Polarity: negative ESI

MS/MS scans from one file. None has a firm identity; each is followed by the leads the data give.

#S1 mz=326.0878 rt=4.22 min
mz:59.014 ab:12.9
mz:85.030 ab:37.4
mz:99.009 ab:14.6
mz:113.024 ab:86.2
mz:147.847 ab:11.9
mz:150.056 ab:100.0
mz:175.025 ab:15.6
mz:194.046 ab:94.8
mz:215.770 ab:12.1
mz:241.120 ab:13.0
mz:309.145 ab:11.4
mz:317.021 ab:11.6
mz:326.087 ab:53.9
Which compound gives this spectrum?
Mass differences fit C5H8O4 to 194.046, C6H8O6 to 150.056. Fragments: 194.046 C9H8NO4-, 150.056 C8H8NO2-, 113.024 C5H5O3-, 85.030 C4H5O2-. Likely Acetaminophen glucuronide, CC(=O)Nc1ccc(OC2OC(C(=O)O)C(O)C(O)C2O)cc1 or a close isomer (C14H17NO8, [M-H]-).
Candidates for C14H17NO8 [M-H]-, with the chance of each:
Acetaminophen glucuronide, CC(=O)Nc1ccc(OC2OC(C(=O)O)C(O)C(O)C2O)cc1 (48%)
other (52%)

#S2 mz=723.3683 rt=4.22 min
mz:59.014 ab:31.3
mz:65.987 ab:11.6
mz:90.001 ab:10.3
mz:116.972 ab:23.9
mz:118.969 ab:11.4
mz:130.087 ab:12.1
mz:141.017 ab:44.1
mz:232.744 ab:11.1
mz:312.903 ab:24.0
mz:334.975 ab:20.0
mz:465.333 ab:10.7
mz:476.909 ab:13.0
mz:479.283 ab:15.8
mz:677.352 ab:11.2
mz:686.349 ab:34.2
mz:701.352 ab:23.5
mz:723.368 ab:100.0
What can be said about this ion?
Formula: undetermined. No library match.

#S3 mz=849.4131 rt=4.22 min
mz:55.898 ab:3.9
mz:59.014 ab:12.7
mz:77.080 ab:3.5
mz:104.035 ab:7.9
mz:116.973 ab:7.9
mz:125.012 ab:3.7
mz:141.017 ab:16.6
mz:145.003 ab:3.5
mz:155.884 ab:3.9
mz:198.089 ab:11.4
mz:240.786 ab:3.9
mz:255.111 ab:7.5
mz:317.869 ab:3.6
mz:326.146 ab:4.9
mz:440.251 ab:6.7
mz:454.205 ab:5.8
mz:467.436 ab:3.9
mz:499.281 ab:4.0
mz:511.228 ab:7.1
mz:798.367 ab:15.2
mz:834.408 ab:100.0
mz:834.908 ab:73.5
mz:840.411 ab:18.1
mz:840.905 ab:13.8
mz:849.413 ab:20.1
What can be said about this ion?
Formula: undetermined. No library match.

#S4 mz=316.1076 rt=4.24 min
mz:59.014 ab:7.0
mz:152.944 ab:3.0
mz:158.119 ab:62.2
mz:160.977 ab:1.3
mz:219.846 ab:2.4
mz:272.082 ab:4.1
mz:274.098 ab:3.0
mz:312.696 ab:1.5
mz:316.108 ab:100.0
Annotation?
Formula: undetermined. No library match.

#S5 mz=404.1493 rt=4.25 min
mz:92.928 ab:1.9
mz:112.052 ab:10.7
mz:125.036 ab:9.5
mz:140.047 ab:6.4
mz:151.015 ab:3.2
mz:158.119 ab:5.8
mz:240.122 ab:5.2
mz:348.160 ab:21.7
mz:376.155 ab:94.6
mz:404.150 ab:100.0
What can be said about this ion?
Mass differences fit CO to 376.155. Formula candidates: C16H26N3O7S- (79% of fragment height). The first would be C16H27N3O7S as [M-H]-. Assuming C16H26N3O7S-: peaks explained: 376.155 C15H26N3O6S-, 348.160 C14H26N3O5S-. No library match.

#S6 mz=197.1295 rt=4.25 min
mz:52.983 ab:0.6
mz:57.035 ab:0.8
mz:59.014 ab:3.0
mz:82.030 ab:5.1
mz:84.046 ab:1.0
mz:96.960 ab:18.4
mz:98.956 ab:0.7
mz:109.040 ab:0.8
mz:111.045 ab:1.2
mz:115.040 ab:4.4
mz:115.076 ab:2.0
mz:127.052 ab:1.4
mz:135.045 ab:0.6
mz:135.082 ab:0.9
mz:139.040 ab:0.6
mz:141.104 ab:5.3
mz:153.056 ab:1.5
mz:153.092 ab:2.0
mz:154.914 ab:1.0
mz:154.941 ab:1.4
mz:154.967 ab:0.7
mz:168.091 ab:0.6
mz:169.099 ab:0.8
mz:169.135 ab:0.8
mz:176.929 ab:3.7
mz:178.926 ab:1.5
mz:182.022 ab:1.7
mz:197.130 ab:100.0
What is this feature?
Formula: undetermined. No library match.

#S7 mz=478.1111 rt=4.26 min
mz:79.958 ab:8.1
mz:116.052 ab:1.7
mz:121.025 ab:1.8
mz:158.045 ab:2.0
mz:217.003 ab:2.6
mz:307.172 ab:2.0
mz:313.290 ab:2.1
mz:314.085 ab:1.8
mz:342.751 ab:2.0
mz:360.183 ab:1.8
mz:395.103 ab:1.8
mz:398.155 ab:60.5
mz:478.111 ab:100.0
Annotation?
Mass differences fit SO3 to 398.155. C21H24N3O6S2-; most likely C21H25N3O6S2 as [M-H]-. No structure assigned.
Candidates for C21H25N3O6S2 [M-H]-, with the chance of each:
O=S(=O)(O)Oc1ccc2c(c1)Sc1ccccc1C(N1CCN(CCOCCO)CC1)=N2 (in silico) (20%)
other (80%)

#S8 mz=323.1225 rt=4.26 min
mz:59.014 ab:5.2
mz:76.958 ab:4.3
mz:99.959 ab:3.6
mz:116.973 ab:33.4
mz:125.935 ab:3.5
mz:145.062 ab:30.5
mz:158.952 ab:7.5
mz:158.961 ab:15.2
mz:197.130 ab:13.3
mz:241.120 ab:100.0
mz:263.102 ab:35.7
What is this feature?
Mass differences fit C2H4O2 to 263.102. Formula: undetermined. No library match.
